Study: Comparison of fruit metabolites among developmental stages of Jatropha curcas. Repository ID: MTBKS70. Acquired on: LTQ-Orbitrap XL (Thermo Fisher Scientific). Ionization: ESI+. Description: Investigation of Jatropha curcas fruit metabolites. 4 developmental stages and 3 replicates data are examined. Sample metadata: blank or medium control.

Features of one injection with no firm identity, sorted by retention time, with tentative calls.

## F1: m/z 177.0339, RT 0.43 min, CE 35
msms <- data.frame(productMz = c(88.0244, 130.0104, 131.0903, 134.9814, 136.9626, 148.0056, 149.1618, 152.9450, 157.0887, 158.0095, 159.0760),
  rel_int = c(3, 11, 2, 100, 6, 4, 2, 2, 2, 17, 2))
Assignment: Reads as inorganic or metal-containing ion. A better scan would help confirm this. Confidence 0.78.

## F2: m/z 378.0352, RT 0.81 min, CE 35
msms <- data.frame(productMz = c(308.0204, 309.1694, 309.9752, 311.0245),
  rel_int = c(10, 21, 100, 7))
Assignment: Reads as inorganic or metal-containing ion. Confidence 0.80.

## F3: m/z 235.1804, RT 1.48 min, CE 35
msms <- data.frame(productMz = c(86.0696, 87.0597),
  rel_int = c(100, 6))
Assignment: Best ion formula, uncertain: C14H23N2O+. A better scan would help confirm this. Some main peaks are unassigned, so the spectrum may be mixed.

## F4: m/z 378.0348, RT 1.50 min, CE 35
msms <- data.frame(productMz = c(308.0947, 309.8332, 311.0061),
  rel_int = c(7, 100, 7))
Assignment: Reads as inorganic or metal-containing ion. A better scan would help confirm this. Confidence 0.78.

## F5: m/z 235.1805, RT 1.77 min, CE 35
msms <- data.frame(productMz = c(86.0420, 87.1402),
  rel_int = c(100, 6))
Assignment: Best ion formula, uncertain: C14H23N2O+. A better scan would help confirm this. Some main peaks are unassigned, so the spectrum may be mixed.

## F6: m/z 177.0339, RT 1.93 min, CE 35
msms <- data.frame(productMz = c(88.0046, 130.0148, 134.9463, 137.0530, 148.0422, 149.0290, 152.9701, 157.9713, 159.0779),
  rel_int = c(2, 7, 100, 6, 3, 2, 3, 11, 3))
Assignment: Reads as inorganic or metal-containing ion. A better scan would help confirm this. Confidence 0.78.

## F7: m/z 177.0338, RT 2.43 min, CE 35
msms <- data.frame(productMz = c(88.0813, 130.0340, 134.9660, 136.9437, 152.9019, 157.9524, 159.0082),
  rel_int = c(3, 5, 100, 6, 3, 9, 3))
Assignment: Reads as inorganic or metal-containing ion. A better scan would help confirm this. Confidence 0.78.

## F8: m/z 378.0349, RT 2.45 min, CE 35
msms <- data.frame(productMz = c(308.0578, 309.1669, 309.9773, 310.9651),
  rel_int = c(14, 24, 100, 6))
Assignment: Reads as inorganic or metal-containing ion. A better scan would help confirm this. Confidence 0.78.

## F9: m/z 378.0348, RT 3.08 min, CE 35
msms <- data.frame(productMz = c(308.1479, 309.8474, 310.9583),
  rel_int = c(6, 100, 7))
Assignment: Reads as inorganic or metal-containing ion. A better scan would help confirm this. Confidence 0.78.

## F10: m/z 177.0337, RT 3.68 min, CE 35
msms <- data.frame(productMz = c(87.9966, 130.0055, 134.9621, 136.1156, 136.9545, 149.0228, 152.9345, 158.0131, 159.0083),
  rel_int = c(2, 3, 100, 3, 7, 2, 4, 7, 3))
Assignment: Reads as inorganic or metal-containing ion. A better scan would help confirm this. Confidence 0.78.

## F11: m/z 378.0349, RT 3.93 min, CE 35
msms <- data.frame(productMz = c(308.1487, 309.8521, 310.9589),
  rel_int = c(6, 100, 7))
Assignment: Reads as inorganic or metal-containing ion. A better scan would help confirm this. Confidence 0.78.

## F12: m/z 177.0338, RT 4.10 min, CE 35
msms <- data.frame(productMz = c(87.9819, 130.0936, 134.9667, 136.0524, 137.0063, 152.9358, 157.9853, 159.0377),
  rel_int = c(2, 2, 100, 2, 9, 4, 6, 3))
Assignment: Reads as inorganic or metal-containing ion. A better scan would help confirm this. Confidence 0.78.

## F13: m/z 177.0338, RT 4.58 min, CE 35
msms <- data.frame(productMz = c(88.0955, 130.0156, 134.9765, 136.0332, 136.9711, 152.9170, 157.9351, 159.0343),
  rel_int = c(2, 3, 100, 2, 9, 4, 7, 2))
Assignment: Reads as inorganic or metal-containing ion. A better scan would help confirm this. Confidence 0.78.

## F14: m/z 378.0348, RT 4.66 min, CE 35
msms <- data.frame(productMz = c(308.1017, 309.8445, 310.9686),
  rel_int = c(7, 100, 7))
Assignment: Reads as inorganic or metal-containing ion. A better scan would help confirm this. Confidence 0.78.

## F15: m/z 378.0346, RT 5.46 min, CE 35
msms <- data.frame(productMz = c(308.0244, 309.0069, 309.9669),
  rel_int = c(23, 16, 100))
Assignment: Reads as inorganic or metal-containing ion. A better scan would help confirm this. Confidence 0.78.

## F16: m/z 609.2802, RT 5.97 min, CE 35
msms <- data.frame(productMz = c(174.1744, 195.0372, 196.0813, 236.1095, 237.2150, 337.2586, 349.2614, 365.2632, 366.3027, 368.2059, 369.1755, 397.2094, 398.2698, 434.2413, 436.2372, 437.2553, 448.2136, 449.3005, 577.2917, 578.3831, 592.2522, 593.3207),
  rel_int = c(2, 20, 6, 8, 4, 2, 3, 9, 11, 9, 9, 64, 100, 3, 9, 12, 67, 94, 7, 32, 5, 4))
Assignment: Tentatively Reserpine, COC(=O)C1C2CC3c4[nH]c5cc(OC)ccc5c4CCN3CC2CC(OC(=O)c2cc(OC)c(OC)c(OC)c2)C1OC or a related isomer (C33H40N2O9, [M+H]+). Confidence 0.52.
Peaks: 196.0813 C6H14NO6+ | 368.2059 C19H30NO6+ | 398.2698 C25H36NO3+ | 448.2136 C27H30NO5+ | 449.3005 C30H41O3+ | 592.2522 C33H38NO9+ (NH3 lost)
Possible structures for C33H40N2O9 [M+H]+ (probability): Reserpine, COC(=O)C1C2CC3c4[nH]c5cc(OC)ccc5c4CCN3CC2CC(OC(=O)c2cc(OC)c(OC)c(OC)c2)C1OC: 0.32 | Methoserpidine, COC(=O)C1C2CC3c4[nH]c5ccc(OC)cc5c4CCN3CC2CC(OC(=O)c2cc(OC)c(OC)c(OC)c2)C1OC: 0.07 | other: 0.61

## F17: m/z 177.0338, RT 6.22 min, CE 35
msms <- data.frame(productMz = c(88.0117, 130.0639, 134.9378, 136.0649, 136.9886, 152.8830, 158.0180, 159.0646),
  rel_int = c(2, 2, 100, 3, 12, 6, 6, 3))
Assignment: Reads as inorganic or metal-containing ion. A better scan would help confirm this. Confidence 0.78.

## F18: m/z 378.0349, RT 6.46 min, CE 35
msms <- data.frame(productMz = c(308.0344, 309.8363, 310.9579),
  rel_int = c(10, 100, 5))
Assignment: Reads as inorganic or metal-containing ion. A better scan would help confirm this. Confidence 0.78.

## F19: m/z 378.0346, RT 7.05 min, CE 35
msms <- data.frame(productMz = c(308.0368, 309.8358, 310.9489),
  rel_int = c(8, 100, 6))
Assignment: Reads as inorganic or metal-containing ion. A better scan would help confirm this. Confidence 0.78.

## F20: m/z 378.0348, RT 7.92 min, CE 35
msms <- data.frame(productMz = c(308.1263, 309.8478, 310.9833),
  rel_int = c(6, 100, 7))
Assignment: Reads as inorganic or metal-containing ion. A better scan would help confirm this. Confidence 0.78.

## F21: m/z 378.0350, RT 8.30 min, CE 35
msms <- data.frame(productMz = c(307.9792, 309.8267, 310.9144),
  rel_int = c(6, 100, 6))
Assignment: Reads as inorganic or metal-containing ion. A better scan would help confirm this. Confidence 0.78.

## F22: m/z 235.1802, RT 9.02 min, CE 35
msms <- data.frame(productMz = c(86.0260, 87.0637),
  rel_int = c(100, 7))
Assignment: Best ion formula, uncertain: C14H23N2O+. Some main peaks are unassigned, so the spectrum may be mixed.
